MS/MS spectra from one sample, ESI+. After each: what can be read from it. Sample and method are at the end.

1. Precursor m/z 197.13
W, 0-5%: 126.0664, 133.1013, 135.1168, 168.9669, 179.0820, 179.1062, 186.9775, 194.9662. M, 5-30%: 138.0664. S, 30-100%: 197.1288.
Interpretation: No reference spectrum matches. No confident formula. By mass alone: 133.1013 C10H13+. Eluted at 58 s.

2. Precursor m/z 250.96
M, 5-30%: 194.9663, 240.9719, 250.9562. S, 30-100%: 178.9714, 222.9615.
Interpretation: Reads as inorganic or metal-containing ion. Eluted at 46 s.

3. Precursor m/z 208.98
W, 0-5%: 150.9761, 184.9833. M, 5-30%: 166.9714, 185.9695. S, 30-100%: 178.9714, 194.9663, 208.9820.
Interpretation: Reads as inorganic or metal-containing ion. Eluted at 44 s.

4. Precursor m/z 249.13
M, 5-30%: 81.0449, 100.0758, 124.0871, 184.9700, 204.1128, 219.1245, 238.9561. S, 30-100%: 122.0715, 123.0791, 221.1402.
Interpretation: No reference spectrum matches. No confident formula. Eluted at 68 s.

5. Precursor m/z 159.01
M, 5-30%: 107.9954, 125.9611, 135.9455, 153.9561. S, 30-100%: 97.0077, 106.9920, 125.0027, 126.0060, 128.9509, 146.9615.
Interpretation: Likely calcium adduct ion: CaC6H5N3+. Eluted at 56 s.

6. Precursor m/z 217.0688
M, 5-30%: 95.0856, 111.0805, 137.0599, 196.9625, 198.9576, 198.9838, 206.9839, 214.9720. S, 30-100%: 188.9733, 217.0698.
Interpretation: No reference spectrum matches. No confident formula. Eluted at 52 s.

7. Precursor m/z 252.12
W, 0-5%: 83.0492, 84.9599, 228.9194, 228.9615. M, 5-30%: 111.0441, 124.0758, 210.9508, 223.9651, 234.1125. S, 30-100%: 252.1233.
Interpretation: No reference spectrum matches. No confident formula. By mass alone: 124.0758 C7H10NO+, 111.0441 C6H7O2+, 83.0492 C5H7O+. Eluted at 66 s.

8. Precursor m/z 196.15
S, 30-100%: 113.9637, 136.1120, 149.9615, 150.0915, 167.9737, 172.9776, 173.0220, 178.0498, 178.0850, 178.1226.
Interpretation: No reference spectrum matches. No confident formula. Eluted at 62 s.

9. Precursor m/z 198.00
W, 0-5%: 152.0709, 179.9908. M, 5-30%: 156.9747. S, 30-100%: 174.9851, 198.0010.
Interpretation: Reads as inorganic or metal-containing ion. Eluted at 60 s.

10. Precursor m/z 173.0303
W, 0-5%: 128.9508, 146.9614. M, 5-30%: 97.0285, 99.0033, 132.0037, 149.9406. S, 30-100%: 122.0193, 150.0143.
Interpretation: Reads as inorganic or metal-containing ion. A better scan would help confirm this. Eluted at 55 s.

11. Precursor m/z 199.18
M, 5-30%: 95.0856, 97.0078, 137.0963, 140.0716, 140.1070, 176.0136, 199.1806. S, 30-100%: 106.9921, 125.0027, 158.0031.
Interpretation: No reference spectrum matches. No confident formula. By mass alone: 140.1070 C8H14NO+, 95.0856 C7H11+. Eluted at 40 s.

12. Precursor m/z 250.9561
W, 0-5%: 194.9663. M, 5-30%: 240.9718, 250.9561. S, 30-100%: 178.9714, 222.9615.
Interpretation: Reads as inorganic or metal-containing ion. Eluted at 51 s.

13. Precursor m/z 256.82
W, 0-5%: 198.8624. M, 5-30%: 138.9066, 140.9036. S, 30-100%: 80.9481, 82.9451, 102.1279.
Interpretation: Reads as inorganic or metal-containing ion. Eluted at 38 s.

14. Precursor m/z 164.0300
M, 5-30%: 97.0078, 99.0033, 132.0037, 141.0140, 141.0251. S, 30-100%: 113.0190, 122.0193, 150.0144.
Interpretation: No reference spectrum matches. No confident formula. Eluted at 46 s.

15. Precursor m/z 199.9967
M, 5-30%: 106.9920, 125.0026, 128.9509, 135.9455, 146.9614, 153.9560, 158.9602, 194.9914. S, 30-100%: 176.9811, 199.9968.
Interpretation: Reads as inorganic or metal-containing ion. Eluted at 54 s.

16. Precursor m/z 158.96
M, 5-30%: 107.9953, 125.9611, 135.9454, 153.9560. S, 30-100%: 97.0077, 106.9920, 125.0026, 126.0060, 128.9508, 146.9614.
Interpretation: Reads as inorganic or metal-containing ion. A better scan would help confirm this. Eluted at 60 s.

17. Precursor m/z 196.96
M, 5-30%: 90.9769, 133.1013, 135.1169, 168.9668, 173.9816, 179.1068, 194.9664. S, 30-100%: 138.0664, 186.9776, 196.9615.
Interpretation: Reads as inorganic or metal-containing ion. A better scan would help confirm this. Eluted at 45 s.

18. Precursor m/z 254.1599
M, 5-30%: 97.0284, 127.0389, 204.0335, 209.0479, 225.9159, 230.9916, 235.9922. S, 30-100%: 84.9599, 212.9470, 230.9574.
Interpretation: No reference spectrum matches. No confident formula. Eluted at 55 s.

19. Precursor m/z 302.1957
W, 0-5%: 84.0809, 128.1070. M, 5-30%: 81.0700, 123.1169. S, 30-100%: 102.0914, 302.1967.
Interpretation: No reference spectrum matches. No confident formula. By mass alone: 123.1169 C9H15+, 102.0914 C5H12NO+, 81.0700 C6H9+. Eluted at 41 s.

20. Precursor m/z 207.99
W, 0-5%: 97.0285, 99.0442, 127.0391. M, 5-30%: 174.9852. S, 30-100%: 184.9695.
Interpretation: Reads as inorganic or metal-containing ion. Eluted at 55 s.

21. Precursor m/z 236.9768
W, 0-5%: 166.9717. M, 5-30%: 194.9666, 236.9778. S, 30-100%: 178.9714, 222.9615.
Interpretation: Reads as inorganic or metal-containing ion. Eluted at 46 s.

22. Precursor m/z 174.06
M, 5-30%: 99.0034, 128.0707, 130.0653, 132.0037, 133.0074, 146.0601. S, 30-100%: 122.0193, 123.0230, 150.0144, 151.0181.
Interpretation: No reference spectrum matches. No confident formula. By mass alone: 128.0707 C6H10NO2+. Eluted at 59 s.

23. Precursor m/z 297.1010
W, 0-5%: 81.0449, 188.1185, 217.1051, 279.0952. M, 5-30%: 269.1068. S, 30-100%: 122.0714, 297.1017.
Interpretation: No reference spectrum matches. No confident formula. By mass alone: 122.0714 C6H8N3+. Eluted at 65 s.

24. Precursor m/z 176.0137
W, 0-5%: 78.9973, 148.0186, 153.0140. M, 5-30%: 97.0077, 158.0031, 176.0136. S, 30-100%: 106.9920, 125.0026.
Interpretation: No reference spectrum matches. No confident formula. Eluted at 51 s.

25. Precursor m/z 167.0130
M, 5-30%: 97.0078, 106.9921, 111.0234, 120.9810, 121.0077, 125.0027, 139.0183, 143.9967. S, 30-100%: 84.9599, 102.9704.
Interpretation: Likely calcium adduct ion: CaC5H7N2O2+. Eluted at 46 s.

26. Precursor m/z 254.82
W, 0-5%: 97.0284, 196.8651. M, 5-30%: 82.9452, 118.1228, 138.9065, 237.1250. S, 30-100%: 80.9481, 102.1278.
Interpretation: Reads as inorganic or metal-containing ion. A better scan would help confirm this. Eluted at 39 s.

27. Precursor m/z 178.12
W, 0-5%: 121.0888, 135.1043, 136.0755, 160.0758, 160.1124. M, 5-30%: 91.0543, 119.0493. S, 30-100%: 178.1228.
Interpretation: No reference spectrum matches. No confident formula. Eluted at 39 s.

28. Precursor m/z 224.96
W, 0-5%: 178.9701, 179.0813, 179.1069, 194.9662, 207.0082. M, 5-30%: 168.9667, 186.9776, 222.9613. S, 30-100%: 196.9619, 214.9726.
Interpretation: Reads as inorganic or metal-containing ion. Eluted at 57 s.

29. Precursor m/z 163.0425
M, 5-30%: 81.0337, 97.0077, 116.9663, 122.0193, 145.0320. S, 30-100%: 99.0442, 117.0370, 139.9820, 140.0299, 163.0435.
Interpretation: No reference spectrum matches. No confident formula. By mass alone: 99.0442 C5H7O2+. Eluted at 64 s.

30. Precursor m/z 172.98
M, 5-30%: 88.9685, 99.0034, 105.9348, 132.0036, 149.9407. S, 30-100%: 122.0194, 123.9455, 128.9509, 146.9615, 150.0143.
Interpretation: Reads as inorganic or metal-containing ion. Eluted at 50 s.

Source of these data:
Acquired on: Q-Exactive
Extract: filtered (DOM)
Run type: medium control
Material: culture dissolved organic matter
Data set: Pseudonitzschia Metabolomes
